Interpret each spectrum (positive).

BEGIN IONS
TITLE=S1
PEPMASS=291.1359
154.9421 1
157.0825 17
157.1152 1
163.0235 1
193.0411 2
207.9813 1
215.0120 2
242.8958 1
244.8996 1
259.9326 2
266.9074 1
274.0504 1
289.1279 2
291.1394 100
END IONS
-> Tentative composition C18H20NaO2+. Another ion of the same compound would help confirm this. tR 1.4 min.

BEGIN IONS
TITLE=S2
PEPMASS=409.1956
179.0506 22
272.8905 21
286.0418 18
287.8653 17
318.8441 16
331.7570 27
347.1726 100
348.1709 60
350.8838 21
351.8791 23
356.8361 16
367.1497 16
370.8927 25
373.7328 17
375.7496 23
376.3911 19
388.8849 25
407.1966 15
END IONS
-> Losses from the precursor: C3H6 to 367.1497. Formula: undetermined. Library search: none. tR 2.2 min.

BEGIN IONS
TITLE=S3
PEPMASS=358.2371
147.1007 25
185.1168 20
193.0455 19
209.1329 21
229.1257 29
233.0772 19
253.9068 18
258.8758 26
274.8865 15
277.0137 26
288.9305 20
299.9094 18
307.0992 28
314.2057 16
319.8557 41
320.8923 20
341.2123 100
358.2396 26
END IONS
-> Tentative composition C22H32NO3+. Some main peaks are unassigned, so the spectrum may be mixed. tR 2.6 min.

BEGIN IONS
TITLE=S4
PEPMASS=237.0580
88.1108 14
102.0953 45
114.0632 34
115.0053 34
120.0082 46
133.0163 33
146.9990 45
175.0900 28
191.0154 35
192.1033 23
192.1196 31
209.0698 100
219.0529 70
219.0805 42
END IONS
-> Losses from the precursor: C2H6O to 191.0154. Formula: undetermined. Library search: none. tR 2.8 min.

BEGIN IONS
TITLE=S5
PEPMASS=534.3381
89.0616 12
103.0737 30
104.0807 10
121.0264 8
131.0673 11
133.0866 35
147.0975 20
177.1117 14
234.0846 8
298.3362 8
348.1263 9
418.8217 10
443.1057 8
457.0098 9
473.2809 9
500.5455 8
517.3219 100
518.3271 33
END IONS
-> Low-mass fragments fit 104.0807 C3H10N3O+, 89.0616 C4H9O2+. Formula: undetermined. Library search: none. tR 3.0 min.

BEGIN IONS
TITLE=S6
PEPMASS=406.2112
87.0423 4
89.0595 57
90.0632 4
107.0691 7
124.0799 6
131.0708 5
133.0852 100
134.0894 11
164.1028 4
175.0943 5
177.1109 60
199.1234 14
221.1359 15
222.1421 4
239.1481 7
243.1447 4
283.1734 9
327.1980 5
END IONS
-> Low-mass fragments fit 107.0691 C4H11O3+, 89.0595 C4H9O2+. Commonly read as 89.0595 (polyethylene glycol unit), though other structures fit. Formula: undetermined. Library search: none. tR 3.2 min.

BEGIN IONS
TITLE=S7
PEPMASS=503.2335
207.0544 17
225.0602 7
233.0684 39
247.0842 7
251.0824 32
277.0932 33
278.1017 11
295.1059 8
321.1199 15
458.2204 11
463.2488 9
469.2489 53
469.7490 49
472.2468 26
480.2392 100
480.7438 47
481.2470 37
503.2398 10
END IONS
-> Losses from the precursor: H2S to 469.2489. Formula: undetermined. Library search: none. tR 3.4 min.

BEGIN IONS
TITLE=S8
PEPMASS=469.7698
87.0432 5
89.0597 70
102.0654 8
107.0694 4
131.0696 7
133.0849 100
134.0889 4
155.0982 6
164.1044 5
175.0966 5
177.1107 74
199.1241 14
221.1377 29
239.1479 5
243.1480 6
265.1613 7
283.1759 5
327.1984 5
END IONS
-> Low-mass fragments fit 89.0597 C4H9O2+, 87.0432 C4H7O2+. Commonly read as 89.0597 (polyethylene glycol unit), though other structures fit. Formula: undetermined. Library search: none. tR 3.4 min.

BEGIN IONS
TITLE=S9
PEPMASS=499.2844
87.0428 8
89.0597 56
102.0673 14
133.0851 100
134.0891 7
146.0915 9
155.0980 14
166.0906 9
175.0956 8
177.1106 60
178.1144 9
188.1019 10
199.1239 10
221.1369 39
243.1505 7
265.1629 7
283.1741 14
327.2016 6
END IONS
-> Low-mass fragments fit 89.0597 C4H9O2+, 87.0428 C4H7O2+. Commonly read as 89.0597 (polyethylene glycol unit), though other structures fit. Formula: undetermined. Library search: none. tR 3.8 min.

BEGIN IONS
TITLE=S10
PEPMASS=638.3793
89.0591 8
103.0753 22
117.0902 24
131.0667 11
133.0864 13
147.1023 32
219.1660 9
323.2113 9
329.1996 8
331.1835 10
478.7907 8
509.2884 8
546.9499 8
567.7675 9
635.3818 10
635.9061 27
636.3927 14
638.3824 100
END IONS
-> Low-mass fragments fit 89.0591 C4H9O2+. Commonly read as 89.0591 (polyethylene glycol unit), though other structures fit. Formula: undetermined. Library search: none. tR 4.9 min.

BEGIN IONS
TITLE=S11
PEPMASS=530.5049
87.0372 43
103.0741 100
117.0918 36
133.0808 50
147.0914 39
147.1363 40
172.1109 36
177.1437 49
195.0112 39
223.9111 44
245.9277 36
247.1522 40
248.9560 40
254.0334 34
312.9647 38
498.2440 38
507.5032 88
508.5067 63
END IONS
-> Low-mass fragments fit 147.1363 C8H19O2+. Formula: undetermined. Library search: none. tR 5.3 min.

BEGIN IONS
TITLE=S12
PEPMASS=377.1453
149.9821 8
154.9292 15
192.8790 12
208.9576 14
241.1371 14
267.1551 13
305.1045 14
323.1067 13 C18H15N2O4+
341.1282 100 C22H17N2O2+
341.1716 8
342.1410 12
343.1292 8
359.1387 81 C22H19N2O3+
360.1490 10
361.1292 12
361.3178 8
375.1177 8
377.1494 38 C22H21N2O4+ (precursor)
END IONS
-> Tentative composition C22H21N2O4+. This scan alone may not settle the call. tR 5.4 min.
Possible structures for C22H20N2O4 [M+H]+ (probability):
- 2,5-bis(4-methylanilino)terephthalic acid, Cc1ccc(Nc2cc(C(=O)O)c(Nc3ccc(C)cc3)cc2C(=O)O)cc1 (24%)
- 2,5-bis(2-methylanilino)terephthalic acid, Cc1ccccc1Nc1cc(C(=O)O)c(Nc2ccccc2C)cc1C(=O)O (6%)
- other (70%)

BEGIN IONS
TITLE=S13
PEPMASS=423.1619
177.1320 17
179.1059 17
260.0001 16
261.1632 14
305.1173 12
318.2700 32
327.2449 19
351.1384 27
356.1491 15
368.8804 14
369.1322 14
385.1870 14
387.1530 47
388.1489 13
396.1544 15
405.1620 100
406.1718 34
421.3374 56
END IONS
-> Losses from the precursor: HCN to 396.1544, 3 H2O to 369.1322. Formula: undetermined. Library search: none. tR 5.8 min.

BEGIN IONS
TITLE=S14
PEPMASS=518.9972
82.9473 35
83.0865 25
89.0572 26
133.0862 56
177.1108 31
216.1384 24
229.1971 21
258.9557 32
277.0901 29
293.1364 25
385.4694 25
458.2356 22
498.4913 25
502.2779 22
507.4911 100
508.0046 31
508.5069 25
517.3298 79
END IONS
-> Low-mass fragments fit 83.0865 C6H11+. Formula: undetermined. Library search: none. tR 6.0 min.

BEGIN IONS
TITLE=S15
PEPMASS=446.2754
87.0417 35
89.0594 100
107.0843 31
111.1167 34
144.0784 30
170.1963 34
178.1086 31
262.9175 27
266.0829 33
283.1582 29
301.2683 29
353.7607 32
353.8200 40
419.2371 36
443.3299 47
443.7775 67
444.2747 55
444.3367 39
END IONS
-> Low-mass fragments fit 111.1167 C8H15+, 89.0594 C4H9O2+. Commonly read as 89.0594 (polyethylene glycol unit), though other structures fit. Formula: undetermined. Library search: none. tR 6.5 min.

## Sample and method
Organism: Homo sapiens
MS platform: maXis
Preparation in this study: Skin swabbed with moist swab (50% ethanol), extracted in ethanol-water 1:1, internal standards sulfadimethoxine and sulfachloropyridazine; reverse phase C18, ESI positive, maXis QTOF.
This injection: extract: ethanol-water 1:1; material: facial skin swab; clinical group: healthy; method: C18 reverse phase, ESI positive, maXis
Data set: Shiseido skin samples
Tags: skin, beauty products
